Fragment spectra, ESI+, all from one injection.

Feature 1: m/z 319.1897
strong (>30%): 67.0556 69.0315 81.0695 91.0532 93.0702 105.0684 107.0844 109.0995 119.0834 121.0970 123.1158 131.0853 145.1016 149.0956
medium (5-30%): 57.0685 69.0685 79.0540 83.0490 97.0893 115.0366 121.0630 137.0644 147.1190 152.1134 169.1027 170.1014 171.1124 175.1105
Likely formula C19H26O4 ([M+H]+, ion C19H27O4+). Retention time: 27.7 min.
Peaks: 57.0685 C4H9+; 69.0685 C5H9+; 79.0540 C6H7+; 81.0695 C6H9+; 83.0490 C5H7O+; 91.0532 C7H7+; 93.0702 C7H9+; 105.0684 C8H9+; 107.0844 C8H11+; 109.0995 C8H13+; 121.0630 C8H9O+; 123.1158 C9H15+; 149.0956 C10H13O+; 175.1105 C12H15O+

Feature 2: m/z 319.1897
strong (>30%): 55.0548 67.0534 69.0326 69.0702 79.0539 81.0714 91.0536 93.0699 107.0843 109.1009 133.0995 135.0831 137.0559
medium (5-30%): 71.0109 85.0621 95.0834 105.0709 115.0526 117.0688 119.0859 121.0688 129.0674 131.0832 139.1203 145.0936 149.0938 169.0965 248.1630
Tentative composition C19H27O4+. Retention time: 27.7 min.
Peaks: 55.0548 C4H7+; 67.0534 C5H7+; 69.0326 C4H5O+; 69.0702 C5H9+; 71.0109 C3H3O2+; 79.0539 C6H7+; 91.0536 C7H7+; 93.0699 C7H9+; 107.0843 C8H11+; 109.1009 C8H13+; 115.0526 C9H7+; 117.0688 C9H9+; 119.0859 C9H11+

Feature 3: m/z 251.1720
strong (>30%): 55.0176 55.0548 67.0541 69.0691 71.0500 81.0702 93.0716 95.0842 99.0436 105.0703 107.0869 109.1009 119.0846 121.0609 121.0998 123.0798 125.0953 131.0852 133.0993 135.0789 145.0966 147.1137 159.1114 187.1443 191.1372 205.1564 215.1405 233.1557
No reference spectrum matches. No confident formula. By mass alone: 109.1009 C8H13+, 81.0702 C6H9+, 71.0500 C4H7O+, 69.0691 C5H9+, 67.0541 C5H7+, 55.0548 C4H7+, 55.0176 C3H3O+. Retention time: 27.8 min.

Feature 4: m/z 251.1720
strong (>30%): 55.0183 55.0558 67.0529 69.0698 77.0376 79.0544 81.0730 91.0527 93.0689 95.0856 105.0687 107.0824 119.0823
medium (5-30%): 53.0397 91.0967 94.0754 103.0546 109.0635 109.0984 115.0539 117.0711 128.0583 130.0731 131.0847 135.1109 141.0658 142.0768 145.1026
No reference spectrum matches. Formula candidates: C14H23N2O2+ (score 0.10, explains 79%). By mass alone: 135.1109 C5H15N2O2+, 95.0856 C7H11+, 69.0698 C5H9+, 55.0183 C3H3O+, 53.0397 C4H5+. Retention time: 27.8 min.

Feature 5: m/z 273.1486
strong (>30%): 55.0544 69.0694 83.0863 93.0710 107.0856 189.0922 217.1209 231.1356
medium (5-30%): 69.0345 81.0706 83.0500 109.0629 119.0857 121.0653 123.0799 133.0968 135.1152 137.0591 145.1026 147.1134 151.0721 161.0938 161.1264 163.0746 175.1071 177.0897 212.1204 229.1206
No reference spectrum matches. No confident formula. By mass alone: 119.0857 C9H11+, 107.0856 C8H11+, 83.0863 C6H11+, 83.0500 C5H7O+, 81.0706 C6H9+, 69.0694 C5H9+, 69.0345 C4H5O+, 55.0544 C4H7+. Retention time: 27.8 min.

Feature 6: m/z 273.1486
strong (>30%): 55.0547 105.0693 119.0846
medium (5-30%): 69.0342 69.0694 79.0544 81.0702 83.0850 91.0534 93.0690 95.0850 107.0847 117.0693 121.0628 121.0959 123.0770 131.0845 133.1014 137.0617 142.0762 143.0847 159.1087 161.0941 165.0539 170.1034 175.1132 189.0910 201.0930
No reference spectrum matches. Formula candidates: C17H21O3+ (score 0.55, explains 88%). Assuming C17H21O3+: fragments: 189.0910 C12H13O2+, 165.0539 C9H9O3+, 161.0941 C11H13O+, 143.0847 C11H11+, 121.0628 C8H9O+, 119.0846 C9H11+, 117.0693 C9H9+, 107.0847 C8H11+, 105.0693 C8H9+, 95.0850 C7H11+, 93.0690 C7H9+, 91.0534 C7H7+, 83.0850 C6H11+, 81.0702 C6H9+, 79.0544 C6H7+, 69.0694 C5H9+, 69.0342 C4H5O+, 55.0547 C4H7+. Retention time: 27.9 min.

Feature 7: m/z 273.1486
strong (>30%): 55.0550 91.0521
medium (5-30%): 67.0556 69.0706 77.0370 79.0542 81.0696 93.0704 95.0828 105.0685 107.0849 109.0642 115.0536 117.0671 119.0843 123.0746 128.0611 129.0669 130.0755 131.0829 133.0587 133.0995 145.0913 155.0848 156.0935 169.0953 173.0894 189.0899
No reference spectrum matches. No confident formula. By mass alone: 155.0848 C12H11+, 115.0536 C9H7+, 93.0704 C7H9+, 81.0696 C6H9+, 79.0542 C6H7+, 69.0706 C5H9+, 55.0550 C4H7+. Retention time: 27.9 min.

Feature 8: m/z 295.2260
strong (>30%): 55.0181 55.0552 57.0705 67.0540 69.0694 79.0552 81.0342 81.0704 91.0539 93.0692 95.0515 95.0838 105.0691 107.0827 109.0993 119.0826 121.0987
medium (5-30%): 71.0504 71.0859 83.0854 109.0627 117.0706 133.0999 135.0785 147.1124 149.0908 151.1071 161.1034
Composition C18H31O3+; not identified further. Retention time: 27.9 min.
Peaks: 55.0181 C3H3O+; 55.0552 C4H7+; 57.0705 C4H9+; 67.0540 C5H7+; 69.0694 C5H9+; 71.0859 C5H11+; 79.0552 C6H7+; 81.0342 C5H5O+; 81.0704 C6H9+; 83.0854 C6H11+; 91.0539 C7H7+; 93.0692 C7H9+; 95.0838 C7H11+; 105.0691 C8H9+; 109.0627 C7H9O+; 109.0993 C8H13+; 117.0706 C9H9+; 135.0785 C9H11O+

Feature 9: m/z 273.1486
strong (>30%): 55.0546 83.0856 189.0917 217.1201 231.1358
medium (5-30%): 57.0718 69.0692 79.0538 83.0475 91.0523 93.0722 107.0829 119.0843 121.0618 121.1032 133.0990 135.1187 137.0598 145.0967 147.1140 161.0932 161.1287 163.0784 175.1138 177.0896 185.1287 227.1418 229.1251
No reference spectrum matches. Formula candidates: C17H21O3+ (score 0.72, explains 57%). Assuming C17H21O3+: main product ions: 231.1358 C15H19O2+, 227.1418 C16H19O+, 217.1201 C14H17O2+, 189.0917 C12H13O2+, 177.0896 C11H13O2+, 137.0598 C8H9O2+, 119.0843 C9H11+, 91.0523 C7H7+, 83.0856 C6H11+, 83.0475 C5H7O+, 79.0538 C6H7+, 69.0692 C5H9+, 55.0546 C4H7+. Losses from the precursor: CH2O2 to 227.1418. Retention time: 27.9 min.

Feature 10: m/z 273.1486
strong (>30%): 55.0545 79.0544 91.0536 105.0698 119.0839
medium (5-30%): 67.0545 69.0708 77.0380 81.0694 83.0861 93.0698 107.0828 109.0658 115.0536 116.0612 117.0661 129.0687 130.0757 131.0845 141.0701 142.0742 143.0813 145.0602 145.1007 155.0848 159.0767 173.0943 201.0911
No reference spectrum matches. Formula candidates: C17H21O3+ (score 0.57, explains 83%). Assuming C17H21O3+: fragment formulas: 201.0911 C13H13O2+, 173.0943 C12H13O+, 155.0848 C12H11+, 141.0701 C11H9+, 119.0839 C9H11+, 115.0536 C9H7+, 109.0658 C7H9O+, 105.0698 C8H9+, 93.0698 C7H9+, 91.0536 C7H7+, 83.0861 C6H11+, 81.0694 C6H9+, 79.0544 C6H7+, 77.0380 C6H5+, 69.0708 C5H9+, 67.0545 C5H7+, 55.0545 C4H7+. Retention time: 27.9 min.

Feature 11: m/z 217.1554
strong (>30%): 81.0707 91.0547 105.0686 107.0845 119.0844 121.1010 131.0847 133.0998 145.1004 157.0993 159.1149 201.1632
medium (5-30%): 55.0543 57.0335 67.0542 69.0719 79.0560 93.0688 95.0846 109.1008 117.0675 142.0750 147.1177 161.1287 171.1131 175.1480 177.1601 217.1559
Composition C15H21O+; not identified further. A better scan would help confirm this. Retention time: 28.0 min.
Peaks: 55.0543 C4H7+; 57.0335 C3H5O+; 67.0542 C5H7+; 81.0707 C6H9+; 91.0547 C7H7+; 93.0688 C7H9+; 95.0846 C7H11+; 105.0686 C8H9+; 107.0845 C8H11+; 109.1008 C8H13+; 119.0844 C9H11+ (loss of C6H10O); 157.0993 C12H13+ (loss of C3H8O); 159.1149 C12H15+ (loss of C3H6O); 175.1480 C13H19+ (loss of C2H2O); 217.1559 C15H21O+ (precursor)

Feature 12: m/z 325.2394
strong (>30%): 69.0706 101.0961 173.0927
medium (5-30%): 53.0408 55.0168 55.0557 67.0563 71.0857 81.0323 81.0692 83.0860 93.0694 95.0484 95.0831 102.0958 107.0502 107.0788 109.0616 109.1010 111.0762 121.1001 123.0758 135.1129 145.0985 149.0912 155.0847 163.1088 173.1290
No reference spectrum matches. No confident formula. By mass alone: 109.1010 C8H13+, 93.0694 C7H9+, 83.0860 C6H11+, 71.0857 C5H11+, 69.0706 C5H9+, 55.0168 C3H3O+. Retention time: 28.1 min.

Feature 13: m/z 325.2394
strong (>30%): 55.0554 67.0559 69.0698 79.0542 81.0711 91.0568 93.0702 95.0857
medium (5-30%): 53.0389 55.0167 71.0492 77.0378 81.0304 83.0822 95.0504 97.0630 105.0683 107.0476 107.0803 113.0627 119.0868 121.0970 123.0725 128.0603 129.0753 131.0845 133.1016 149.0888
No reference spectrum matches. No confident formula. By mass alone: 95.0857 C7H11+, 93.0702 C7H9+, 79.0542 C6H7+, 69.0698 C5H9+, 55.0554 C4H7+, 55.0167 C3H3O+, 53.0389 C4H5+. Retention time: 28.1 min.

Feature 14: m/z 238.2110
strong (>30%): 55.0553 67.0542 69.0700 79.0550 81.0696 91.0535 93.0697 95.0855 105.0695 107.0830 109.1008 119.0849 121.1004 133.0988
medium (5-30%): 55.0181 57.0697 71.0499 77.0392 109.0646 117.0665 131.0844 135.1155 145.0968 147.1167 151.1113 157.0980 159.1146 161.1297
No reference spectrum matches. No confident formula. Retention time: 28.2 min.

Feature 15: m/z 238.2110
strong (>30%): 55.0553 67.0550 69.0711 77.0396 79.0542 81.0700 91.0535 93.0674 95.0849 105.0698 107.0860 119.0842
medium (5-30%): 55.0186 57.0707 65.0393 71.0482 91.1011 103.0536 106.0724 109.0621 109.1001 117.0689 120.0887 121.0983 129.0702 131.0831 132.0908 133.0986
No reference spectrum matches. No confident formula. Retention time: 28.2 min.

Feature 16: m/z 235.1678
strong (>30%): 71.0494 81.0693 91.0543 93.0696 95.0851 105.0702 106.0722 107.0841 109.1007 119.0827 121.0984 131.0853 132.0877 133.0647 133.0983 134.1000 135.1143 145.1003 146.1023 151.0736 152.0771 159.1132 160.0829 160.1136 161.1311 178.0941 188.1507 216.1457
Composition C15H23O2+; not identified further. Some main peaks are unassigned, so the spectrum may be mixed. Retention time: 28.2 min.

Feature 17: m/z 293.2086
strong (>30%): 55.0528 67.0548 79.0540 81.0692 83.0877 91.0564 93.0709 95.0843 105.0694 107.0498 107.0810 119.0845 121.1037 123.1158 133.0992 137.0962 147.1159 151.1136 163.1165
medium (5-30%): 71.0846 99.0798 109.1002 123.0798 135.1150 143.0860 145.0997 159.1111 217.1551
Likely formula C18H28O3 ([M+H]+, ion C18H29O3+). Retention time: 28.4 min.
Peaks: 55.0528 C4H7+; 67.0548 C5H7+; 71.0846 C5H11+; 79.0540 C6H7+; 81.0692 C6H9+; 93.0709 C7H9+; 95.0843 C7H11+; 99.0798 C6H11O+; 105.0694 C8H9+; 107.0498 C7H7O+; 109.1002 C8H13+; 119.0845 C9H11+; 123.0798 C8H11O+; 123.1158 C9H15+; 135.1150 C10H15+; 137.0962 C9H13O+; 143.0860 C11H11+; 147.1159 C11H15+

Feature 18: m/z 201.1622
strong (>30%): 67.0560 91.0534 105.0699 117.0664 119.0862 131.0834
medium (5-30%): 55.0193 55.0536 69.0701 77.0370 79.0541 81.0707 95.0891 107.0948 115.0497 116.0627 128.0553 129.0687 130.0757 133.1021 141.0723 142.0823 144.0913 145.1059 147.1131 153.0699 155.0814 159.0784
Composition C15H21+; not identified further. A better scan would help confirm this. Retention time: 28.4 min.
Peaks: 55.0536 C4H7+; 69.0701 C5H9+; 77.0370 C6H5+; 79.0541 C6H7+; 81.0707 C6H9+; 91.0534 C7H7+; 105.0699 C8H9+ (loss of C7H12); 119.0862 C9H11+ (loss of C6H10)

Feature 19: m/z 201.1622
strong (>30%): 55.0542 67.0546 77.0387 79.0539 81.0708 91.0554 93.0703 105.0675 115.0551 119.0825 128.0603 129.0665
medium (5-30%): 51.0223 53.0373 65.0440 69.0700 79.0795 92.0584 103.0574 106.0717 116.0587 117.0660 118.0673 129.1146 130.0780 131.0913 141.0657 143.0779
Composition C15H21+; not identified further. Retention time: 28.4 min.
Peaks: 51.0223 C4H3+; 53.0373 C4H5+; 55.0542 C4H7+; 67.0546 C5H7+; 69.0700 C5H9+; 77.0387 C6H5+; 79.0539 C6H7+; 81.0708 C6H9+; 93.0703 C7H9+; 115.0551 C9H7+ (loss of C6H14)

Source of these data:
Source: Sarcandra hainanensis
MS platform: 6520B Q-TOF LC/MS
Material: plant extract
Dataset: UPLC-MS/MS data of Sarcandra hainanensis extract
